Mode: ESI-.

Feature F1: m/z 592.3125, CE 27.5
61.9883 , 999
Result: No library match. Formula: undetermined.

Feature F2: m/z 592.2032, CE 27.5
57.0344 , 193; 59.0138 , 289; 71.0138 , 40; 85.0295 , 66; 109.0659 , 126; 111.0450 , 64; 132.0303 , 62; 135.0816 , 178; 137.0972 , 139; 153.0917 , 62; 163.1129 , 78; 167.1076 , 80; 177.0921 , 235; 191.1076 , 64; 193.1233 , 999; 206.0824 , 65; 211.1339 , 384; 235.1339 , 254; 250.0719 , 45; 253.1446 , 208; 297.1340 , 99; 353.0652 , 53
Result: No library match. Formula: undetermined. By mass alone: 163.1129 C11H15O-, 137.0972 C9H13O-, 135.0816 C9H11O-, 111.0450 C6H7O2-, 109.0659 C7H9O-, 85.0295 C4H5O2-, 59.0138 C2H3O2-, 57.0344 C3H5O-.

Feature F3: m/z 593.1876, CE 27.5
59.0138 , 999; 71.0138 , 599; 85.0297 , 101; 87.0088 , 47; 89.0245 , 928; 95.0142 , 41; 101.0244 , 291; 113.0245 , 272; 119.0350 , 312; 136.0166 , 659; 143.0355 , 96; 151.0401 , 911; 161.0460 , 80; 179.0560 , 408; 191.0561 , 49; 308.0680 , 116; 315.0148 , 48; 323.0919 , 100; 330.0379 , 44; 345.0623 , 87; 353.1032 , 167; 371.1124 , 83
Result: Fragments: 179.0560 C6H11O6-, 151.0401 C8H7O3-, 119.0350 C4H7O4-, 89.0245 C3H5O3-, 71.0138 C3H3O2-, 59.0138 C2H3O2-. Likely formula C26H30O12 ([M+CH3COO]-, ion C28H33O14-). Confidence 0.79.
Structure candidates for C26H30O12 [M+CH3COO]-, most likely first: COc1cc(C2OC(OC3OC(CO)C(O)C(O)C3O)C3C(c4ccc5c(c4)OCO5)OCC23)ccc1O (in silico) (7%); COc1cc(C2OCC3C(c4ccc5c(c4)OCO5)OC(OC4OC(CO)C(O)C(O)C4O)C23)ccc1O (in silico) (7%); COc1cc(C2Oc3c(O)cc(C=CC(CO)COC4OC(CO)C(O)C(O)C4O)cc3C2=O)ccc1O (4%); other (82%)

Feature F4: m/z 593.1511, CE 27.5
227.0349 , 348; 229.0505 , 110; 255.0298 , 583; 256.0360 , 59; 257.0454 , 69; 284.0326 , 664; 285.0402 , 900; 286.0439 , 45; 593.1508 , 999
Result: Assigned ions: 285.0402 C15H9O6-, 257.0454 C14H9O5-, 229.0505 C13H9O4-, 227.0349 C13H7O4-. Tentatively kaempferol-3-O-rutinoside, CC1OC(OCC2OC(Oc3c(-c4ccc(O)cc4)oc4cc(O)cc(O)c4c3=O)C(O)C(O)C2O)C(O)C(O)C1O or a related isomer (C27H30O15, [M-H]-). Likely class: Flavonoids. Confidence 0.67.
Structure candidates for C27H30O15 [M-H]-, most likely first: kaempferol-3-O-rutinoside, CC1OC(OCC2OC(Oc3c(-c4ccc(O)cc4)oc4cc(O)cc(O)c4c3=O)C(O)C(O)C2O)C(O)C(O)C1O (67%); Kaempferol-3-O-glucoside-3''-rhamnoside, CC1OC(OC2C(O)C(CO)OC(Oc3c(-c4ccc(O)cc4)oc4cc(O)cc(O)c4c3=O)C2O)C(O)C(O)C1O (3%); Kaempferol-7-O-neohesperidoside, CC1OC(OC2C(Oc3c(-c4ccc(O)cc4)oc4cc(O)cc(O)c4c3=O)OC(CO)C(O)C2O)C(O)C(O)C1O (3%); other (27%)

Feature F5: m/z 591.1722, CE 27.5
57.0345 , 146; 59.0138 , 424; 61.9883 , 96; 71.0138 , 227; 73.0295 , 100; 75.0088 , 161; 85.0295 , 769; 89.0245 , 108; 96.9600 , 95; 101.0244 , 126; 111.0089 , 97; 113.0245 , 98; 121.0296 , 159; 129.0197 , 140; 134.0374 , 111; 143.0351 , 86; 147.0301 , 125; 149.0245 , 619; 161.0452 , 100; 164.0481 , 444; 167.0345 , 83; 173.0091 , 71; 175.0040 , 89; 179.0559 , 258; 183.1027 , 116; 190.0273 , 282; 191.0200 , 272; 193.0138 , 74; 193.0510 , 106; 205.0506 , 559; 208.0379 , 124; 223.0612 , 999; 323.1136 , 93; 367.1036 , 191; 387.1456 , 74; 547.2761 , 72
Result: Tentatively Disinapoyl Hexoside, COc1cc(C=CC(=O)OC2OC(CO)C(O)C(O)C2OC(=O)C=Cc2cc(OC)c(O)c(OC)c2)cc(OC)c1O or a related isomer (C28H32O14, [M-H]-). Confidence 0.52.
Structure candidates for C28H32O14 [M-H]-, most likely first: Disinapoyl Hexoside, COc1cc(C=CC(=O)OC2OC(CO)C(O)C(O)C2OC(=O)C=Cc2cc(OC)c(O)c(OC)c2)cc(OC)c1O (52%); COc1cc(C=CC(=O)OC2OC(CO)C(O)C(OC(=O)C=Cc3cc(OC)c(O)c(OC)c3)C2O)cc(OC)c1O (15%); COc1cc(C=CC(=O)OCC2OC(OC(=O)C=Cc3cc(OC)c(O)c(OC)c3)C(O)C(O)C2O)cc(OC)c1O (7%); COc1cc(C=CC(=O)C(O)(C(=O)C=Cc2cc(OC)c(O)c(OC)c2)C(O)C(O)C(O)C(O)C=O)cc(OC)c1O (3%); other (23%)

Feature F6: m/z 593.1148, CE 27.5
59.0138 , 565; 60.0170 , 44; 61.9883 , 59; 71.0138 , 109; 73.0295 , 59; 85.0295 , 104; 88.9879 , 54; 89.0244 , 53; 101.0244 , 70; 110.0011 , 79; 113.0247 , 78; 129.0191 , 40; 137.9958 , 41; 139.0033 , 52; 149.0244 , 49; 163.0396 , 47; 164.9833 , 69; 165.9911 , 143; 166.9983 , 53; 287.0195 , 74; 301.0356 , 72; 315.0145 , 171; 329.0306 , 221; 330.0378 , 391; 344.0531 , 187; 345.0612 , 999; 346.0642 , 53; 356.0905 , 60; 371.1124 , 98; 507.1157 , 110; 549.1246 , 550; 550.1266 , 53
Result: Assigned ions: 549.1246 C25H25O14-, 507.1157 C23H23O13-, 329.0306 C16H9O8-, 59.0138 C2H3O2-. Likely formula C26H26O16 ([M-H]-, ion C26H25O16-). Confidence 0.99.

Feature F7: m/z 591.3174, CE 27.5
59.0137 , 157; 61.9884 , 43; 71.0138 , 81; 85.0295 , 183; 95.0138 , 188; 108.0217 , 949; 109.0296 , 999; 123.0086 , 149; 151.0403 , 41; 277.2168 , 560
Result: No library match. Formula: undetermined. By mass alone: 109.0296 C6H5O2-, 95.0138 C5H3O2-, 85.0295 C4H5O2-, 71.0138 C3H3O2-, 59.0137 C2H3O2-.

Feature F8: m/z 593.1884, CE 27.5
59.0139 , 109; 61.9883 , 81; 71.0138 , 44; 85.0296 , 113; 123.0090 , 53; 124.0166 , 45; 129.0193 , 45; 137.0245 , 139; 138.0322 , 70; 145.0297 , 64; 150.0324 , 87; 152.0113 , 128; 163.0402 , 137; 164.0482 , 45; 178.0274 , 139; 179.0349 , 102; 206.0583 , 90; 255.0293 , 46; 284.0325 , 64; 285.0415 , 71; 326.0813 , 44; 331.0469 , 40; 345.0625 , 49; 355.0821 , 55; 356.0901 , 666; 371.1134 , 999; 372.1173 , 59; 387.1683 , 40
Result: Assigned ions: 371.1134 C20H19O7-, 163.0402 C9H7O3-, 137.0245 C7H5O3-, 85.0296 C4H5O2-. Likely formula C26H30O12 ([M+CH3COO]-, ion C28H33O14-). Confidence 0.84.

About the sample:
Source given for the study: Zanthoxylum armatum
Mass spectrometer: Q Exactive
Dataset: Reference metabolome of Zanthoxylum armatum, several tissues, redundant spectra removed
